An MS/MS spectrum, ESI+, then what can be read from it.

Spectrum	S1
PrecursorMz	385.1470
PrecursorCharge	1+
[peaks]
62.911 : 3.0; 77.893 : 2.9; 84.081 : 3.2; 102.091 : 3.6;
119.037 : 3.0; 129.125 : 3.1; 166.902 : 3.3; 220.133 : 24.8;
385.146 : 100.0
Small ions: 102.091 C5H12NO+, 84.081 C5H10N+. Formula: undetermined. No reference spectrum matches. Retention time: 2.7 min.

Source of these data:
Organism: Homo sapiens
Acquired on: Q Exactive
Study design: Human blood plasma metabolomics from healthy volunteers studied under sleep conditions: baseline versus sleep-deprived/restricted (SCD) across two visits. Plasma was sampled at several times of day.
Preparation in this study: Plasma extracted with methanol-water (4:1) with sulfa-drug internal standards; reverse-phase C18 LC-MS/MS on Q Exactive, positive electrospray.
Sample metadata: extract: methanol-water (4:1); method: C18 positive mode Q Exactive; time: Visit1; sampling clock time: 5:20; material: blood plasma; clinical group: sleep deprivation
Data set: ONR Primary - Human-Plasma
